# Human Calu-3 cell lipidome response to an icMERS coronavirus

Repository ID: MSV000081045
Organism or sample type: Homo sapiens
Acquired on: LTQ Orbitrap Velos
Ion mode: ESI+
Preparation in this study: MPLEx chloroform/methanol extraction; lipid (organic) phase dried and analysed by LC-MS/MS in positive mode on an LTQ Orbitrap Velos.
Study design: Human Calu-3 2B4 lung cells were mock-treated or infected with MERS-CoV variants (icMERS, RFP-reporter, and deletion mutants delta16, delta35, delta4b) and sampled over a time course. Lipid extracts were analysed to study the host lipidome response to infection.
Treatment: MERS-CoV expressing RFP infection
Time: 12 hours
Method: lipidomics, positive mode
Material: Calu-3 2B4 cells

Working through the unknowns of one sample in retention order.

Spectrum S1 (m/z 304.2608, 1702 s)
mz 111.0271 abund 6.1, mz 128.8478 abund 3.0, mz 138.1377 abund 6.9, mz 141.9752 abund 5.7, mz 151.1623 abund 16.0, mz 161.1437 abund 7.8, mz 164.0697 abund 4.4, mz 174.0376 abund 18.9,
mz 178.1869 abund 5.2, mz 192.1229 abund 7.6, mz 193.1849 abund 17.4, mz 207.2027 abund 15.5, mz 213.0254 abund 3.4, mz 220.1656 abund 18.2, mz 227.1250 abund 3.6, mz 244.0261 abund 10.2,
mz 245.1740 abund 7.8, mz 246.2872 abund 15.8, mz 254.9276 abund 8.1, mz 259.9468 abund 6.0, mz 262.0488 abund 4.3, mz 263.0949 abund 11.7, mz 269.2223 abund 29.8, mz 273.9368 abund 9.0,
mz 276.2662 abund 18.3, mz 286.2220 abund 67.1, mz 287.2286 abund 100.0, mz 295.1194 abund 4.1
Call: Ion formula C18H35NNaO+; adduct and structure open. This ion alone may not settle the call. Much of the strong signal is not assigned to this ion.

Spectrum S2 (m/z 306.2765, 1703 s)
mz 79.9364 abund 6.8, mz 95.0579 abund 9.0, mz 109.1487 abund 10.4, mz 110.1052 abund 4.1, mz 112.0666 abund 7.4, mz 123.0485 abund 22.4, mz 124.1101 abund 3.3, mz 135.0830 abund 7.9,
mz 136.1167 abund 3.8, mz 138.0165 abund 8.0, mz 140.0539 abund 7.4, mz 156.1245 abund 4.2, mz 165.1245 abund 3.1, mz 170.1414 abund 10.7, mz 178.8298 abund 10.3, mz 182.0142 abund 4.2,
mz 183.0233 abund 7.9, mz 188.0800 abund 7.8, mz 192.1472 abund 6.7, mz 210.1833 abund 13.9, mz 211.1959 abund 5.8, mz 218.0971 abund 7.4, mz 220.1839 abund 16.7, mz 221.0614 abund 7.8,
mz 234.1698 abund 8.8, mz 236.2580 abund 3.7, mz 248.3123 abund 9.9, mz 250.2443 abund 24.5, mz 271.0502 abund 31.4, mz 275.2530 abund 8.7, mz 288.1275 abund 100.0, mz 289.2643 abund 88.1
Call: Best ion formula, uncertain: C18H37NNaO+. This ion alone may not settle the call. Much of the strong signal is not assigned to this ion.

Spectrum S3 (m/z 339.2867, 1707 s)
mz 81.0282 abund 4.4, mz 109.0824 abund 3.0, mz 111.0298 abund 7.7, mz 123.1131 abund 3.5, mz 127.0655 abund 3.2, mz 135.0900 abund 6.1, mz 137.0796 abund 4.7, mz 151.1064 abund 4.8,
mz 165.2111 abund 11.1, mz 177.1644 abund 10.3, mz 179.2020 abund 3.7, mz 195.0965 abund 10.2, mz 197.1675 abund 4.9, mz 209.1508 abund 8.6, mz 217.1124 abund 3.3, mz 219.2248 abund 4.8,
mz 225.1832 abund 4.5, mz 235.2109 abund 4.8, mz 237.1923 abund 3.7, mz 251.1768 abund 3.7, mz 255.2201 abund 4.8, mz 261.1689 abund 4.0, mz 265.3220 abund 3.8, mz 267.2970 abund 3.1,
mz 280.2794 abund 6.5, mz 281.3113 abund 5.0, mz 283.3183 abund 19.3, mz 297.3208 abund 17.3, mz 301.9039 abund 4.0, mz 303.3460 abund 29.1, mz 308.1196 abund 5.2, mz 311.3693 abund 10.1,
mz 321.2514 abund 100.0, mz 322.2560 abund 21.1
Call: Best ion formula, uncertain: C19H40NaO3+. This ion alone may not settle the call. Much of the strong signal is not assigned to this ion.

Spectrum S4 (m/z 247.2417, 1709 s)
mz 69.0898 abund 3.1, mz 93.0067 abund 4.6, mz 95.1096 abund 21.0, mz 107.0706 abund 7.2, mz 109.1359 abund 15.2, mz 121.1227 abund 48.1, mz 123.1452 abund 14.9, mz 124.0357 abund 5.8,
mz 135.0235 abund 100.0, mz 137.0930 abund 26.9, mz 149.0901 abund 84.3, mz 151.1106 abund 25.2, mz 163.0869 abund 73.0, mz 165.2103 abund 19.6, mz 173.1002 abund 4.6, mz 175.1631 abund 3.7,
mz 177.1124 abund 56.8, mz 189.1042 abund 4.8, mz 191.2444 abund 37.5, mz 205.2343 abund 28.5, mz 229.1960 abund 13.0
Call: Best ion formula, uncertain: C18H31+. Much of the strong signal is not assigned to this ion.

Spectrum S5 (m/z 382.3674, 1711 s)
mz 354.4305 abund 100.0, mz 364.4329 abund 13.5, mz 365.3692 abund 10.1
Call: Best ion formula, uncertain: C24H48NO2+. A better scan would help confirm this. Much of the strong signal is not assigned to this ion.

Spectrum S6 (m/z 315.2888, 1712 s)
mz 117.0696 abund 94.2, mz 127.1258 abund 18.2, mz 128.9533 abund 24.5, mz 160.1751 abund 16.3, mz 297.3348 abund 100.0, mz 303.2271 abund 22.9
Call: Best ion formula, uncertain: C19H39O3+. A better scan would help confirm this.

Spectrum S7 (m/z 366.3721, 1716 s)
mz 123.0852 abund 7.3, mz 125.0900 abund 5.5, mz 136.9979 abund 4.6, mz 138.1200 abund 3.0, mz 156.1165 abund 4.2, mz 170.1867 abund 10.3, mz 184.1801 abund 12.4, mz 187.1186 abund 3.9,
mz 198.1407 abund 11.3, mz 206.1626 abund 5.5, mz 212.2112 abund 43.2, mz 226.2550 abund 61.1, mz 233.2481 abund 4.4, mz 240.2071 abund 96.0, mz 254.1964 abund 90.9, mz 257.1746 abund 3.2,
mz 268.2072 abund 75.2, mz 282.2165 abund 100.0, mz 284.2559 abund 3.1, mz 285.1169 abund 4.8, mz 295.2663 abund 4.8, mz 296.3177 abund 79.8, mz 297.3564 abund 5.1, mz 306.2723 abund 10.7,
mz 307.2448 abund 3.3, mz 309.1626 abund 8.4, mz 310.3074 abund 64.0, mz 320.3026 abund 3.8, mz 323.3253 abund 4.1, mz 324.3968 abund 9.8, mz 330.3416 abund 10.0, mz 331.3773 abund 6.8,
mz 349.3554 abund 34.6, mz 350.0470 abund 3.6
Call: Ion formula C24H48NO+; adduct and structure open. A better scan would help confirm this. Much of the strong signal is not assigned to this ion.

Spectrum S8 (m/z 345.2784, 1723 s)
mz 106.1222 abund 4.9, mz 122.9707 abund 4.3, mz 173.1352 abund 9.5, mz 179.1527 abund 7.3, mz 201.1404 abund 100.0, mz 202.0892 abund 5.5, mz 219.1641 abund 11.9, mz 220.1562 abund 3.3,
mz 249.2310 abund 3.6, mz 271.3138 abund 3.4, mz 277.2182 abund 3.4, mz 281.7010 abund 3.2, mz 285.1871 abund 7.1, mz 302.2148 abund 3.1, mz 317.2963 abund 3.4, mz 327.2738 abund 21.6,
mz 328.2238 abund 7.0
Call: Ion formula C23H37O2+; adduct and structure open. A better scan would help confirm this. Much of the strong signal is not assigned to this ion.
